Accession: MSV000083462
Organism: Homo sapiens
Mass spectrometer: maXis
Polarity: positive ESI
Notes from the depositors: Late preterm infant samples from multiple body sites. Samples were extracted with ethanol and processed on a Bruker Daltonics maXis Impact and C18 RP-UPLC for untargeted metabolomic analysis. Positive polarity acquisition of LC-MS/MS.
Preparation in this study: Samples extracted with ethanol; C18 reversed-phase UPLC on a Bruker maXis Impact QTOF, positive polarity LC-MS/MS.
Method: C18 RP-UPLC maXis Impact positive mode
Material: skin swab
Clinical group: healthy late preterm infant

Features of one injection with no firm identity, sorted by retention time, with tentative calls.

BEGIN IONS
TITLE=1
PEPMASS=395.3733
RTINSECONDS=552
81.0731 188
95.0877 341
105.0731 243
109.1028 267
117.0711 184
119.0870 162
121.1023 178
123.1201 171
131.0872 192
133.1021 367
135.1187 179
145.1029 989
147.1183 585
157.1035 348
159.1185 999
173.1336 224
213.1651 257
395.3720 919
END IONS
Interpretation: By mass alone: 135.1187 C10H15+, 121.1023 C9H13+, 109.1028 C8H13+.

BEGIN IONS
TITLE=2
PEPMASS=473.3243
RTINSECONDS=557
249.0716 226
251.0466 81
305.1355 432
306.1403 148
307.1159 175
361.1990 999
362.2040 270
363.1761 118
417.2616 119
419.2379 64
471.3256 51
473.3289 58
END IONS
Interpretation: The ion is C29H46O3P+. A better scan would help confirm this. Some main peaks are unassigned, so the spectrum may be mixed.

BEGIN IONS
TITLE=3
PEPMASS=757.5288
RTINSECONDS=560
117.0930 20 C6H13O2+
175.1341 9
186.1238 16 C11H17NNa+
233.1789 9
365.1443 9
389.2585 11
445.2374 11
447.2980 11
505.3431 10
679.4785 9 C36H69N2NaO6P+ loss of C6H6
737.5125 11
754.5486 10
755.4761 31
755.5671 18
757.5274 999 C42H75N2NaO6P+ (precursor)
END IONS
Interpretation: Best ion formula, uncertain: C42H75N2NaO6P+. This ion alone may not settle the call.

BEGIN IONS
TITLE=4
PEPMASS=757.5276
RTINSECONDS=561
117.0917 8 C6H13O2+
157.1071 9
175.1382 9
186.1272 9
313.2032 6
331.2126 8
389.2558 11
445.2497 6
447.2949 16
505.3428 15
563.3841 14
621.4224 17
622.4297 10
679.4670 8
737.5092 6
755.4684 16
755.5641 11
757.5275 999 C42H75N2NaO6P+ (precursor)
END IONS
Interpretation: Best ion formula, uncertain: C42H75N2NaO6P+. This ion alone may not settle the call.

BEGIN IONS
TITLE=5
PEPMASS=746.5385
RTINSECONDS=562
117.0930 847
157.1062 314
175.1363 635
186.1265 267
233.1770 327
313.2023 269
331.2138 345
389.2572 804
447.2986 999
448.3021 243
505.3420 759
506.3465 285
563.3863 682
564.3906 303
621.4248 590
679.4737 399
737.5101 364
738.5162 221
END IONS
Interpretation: By mass alone: 117.0930 C6H13O2+. Candidate ion formulas, none certain: C40H76NO11+ (87% of fragment height).

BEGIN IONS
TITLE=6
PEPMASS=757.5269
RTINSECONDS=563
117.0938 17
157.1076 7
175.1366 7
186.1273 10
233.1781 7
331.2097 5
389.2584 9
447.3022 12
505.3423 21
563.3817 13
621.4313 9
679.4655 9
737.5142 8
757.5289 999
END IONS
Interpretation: Best ion formula, uncertain: C42H75N2NaO6P+. This ion alone may not settle the call.

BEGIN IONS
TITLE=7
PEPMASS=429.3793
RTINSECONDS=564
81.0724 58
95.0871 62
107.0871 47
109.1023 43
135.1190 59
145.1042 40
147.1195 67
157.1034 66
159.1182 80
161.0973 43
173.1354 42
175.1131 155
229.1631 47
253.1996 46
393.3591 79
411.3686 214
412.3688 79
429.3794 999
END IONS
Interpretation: Precursor loses H2O to 411.3686, 2 H2O to 393.3591. By mass alone: 135.1190 C10H15+, 109.1023 C8H13+, 107.0871 C8H11+, 95.0871 C7H11+.

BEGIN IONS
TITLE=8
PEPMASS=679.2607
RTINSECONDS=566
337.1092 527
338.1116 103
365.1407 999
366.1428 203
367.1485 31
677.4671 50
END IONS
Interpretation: Candidate ion formulas, none certain: C33H43O15+ (82% of fragment height).

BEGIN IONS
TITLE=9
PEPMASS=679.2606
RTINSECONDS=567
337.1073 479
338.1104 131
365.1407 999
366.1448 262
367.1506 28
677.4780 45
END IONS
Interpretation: Candidate ion formulas, none certain: C33H43O15+ (87% of fragment height).

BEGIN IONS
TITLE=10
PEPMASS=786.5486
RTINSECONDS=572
99.0794 8 C6H11O+
117.0921 15 C6H13O2+
175.1350 18 C9H19O3+
186.1250 12 C11H17NNa+
215.1465 11
233.1768 11 C12H25O4+
337.1095 14
389.2574 17
390.2536 8
447.3004 26
505.3507 13
563.3862 17
621.4315 9
622.4327 6 C37H62NNaO3P+
679.4655 11
737.5059 8
783.6044 12
786.5489 999 C44H78NNaO7P+ (precursor)
END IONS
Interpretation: Tentatively the lipid PC O-36:6 (C44H78NO7P, [M+Na]+). This ion alone may not settle the call.

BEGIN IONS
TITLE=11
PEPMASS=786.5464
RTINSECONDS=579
115.0765 7 C6H11O2+
117.0929 14 C6H13O2+
157.1053 6
175.1333 9 C9H19O3+
186.1278 7
331.2098 9
389.2581 16
447.2991 18
505.3457 10
563.3883 13
621.4364 10
679.4642 10
680.4753 6
737.5025 7
784.5355 6
785.0392 7
786.5473 999 C44H78NNaO7P+ (precursor)
END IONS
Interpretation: Tentatively the lipid PC O-36:6 (C44H78NO7P, [M+Na]+). This ion alone may not settle the call.

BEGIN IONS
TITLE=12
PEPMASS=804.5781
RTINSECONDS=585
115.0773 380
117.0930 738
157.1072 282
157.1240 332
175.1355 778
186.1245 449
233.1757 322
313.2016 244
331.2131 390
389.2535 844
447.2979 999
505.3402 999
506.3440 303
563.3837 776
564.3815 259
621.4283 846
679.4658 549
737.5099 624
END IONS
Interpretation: By mass alone: 117.0930 C6H13O2+, 115.0773 C6H11O2+.

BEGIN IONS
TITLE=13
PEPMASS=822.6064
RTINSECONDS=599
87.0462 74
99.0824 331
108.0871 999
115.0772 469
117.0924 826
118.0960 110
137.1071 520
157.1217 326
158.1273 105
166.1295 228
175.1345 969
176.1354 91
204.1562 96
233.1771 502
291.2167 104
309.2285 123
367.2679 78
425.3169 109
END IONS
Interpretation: By mass alone: 115.0772 C6H11O2+, 99.0824 C6H11O+.

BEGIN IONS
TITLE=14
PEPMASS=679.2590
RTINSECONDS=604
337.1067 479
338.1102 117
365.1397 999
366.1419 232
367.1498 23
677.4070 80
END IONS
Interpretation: Candidate ion formulas, none certain: C33H43O15+ (90% of fragment height).

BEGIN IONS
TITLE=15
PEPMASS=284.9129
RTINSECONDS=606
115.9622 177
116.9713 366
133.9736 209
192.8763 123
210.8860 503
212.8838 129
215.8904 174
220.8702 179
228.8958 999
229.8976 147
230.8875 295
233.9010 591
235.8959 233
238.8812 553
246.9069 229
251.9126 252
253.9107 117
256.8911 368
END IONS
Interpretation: Reads as inorganic or metal-containing ion.

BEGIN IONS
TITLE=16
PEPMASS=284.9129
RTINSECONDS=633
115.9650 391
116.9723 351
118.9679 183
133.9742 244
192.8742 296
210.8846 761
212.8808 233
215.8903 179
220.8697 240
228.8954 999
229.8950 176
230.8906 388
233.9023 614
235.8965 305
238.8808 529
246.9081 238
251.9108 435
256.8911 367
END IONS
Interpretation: Reads as inorganic or metal-containing ion.

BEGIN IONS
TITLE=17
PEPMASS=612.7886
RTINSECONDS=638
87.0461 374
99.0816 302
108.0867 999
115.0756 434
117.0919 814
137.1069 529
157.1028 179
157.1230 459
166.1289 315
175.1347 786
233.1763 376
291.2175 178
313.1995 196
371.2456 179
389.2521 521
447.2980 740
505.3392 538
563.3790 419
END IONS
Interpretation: By mass alone: 87.0461 C4H7O2+.

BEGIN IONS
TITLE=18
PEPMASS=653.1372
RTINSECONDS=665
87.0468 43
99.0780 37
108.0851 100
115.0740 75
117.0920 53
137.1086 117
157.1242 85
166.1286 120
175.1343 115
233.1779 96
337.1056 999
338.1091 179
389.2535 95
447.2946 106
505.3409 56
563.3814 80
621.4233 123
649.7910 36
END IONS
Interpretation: By mass alone: 157.1242 C9H17O2+, 137.1086 C8H13N2+.

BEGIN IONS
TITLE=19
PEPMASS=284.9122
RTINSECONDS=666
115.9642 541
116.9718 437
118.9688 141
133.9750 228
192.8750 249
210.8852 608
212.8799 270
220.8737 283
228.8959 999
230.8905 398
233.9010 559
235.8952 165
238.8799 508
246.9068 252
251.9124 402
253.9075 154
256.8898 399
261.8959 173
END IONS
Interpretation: Reads as inorganic or metal-containing ion.

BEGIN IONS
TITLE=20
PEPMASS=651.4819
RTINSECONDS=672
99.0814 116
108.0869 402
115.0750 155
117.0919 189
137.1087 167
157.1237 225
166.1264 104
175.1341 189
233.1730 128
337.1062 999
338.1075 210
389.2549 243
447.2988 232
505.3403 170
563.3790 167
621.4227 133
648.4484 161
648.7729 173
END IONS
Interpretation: By mass alone: 137.1087 C8H13N2+.

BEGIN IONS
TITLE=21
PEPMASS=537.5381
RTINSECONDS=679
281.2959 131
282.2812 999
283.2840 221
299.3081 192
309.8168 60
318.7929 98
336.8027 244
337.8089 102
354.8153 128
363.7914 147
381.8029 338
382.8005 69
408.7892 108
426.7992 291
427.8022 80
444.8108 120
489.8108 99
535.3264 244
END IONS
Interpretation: Tentatively N-[2-(hexadecanoylamino)ethyl]hexadecanamide, CCCCCCCCCCCCCCCC(=O)NCCNC(=O)CCCCCCCCCCCCCCC or a related isomer (C34H68N2O2, [M+H]+). Some main peaks are unassigned, so the spectrum may be mixed.

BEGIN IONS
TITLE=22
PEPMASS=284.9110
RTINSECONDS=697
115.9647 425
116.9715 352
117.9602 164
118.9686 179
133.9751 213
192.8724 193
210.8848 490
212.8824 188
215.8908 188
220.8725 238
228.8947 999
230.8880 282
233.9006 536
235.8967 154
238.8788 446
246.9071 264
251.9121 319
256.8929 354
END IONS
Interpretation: Reads as inorganic or metal-containing ion.

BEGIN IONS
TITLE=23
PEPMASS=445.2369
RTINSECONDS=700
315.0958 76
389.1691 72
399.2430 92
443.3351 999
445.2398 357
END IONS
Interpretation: Best ion formula, uncertain: C20H39NaO7P+. This ion alone may not settle the call. Some main peaks are unassigned, so the spectrum may be mixed.

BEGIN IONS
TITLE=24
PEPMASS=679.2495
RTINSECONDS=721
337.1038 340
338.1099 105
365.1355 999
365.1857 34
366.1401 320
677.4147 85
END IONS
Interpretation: Candidate ion formulas, none certain: C29H43O18+ (90% of fragment height).

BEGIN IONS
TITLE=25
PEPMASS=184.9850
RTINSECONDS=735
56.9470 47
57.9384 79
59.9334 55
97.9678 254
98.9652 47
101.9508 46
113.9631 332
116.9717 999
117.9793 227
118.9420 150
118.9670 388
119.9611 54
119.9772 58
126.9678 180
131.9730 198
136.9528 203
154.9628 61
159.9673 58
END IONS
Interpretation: Reads as inorganic or metal-containing ion.
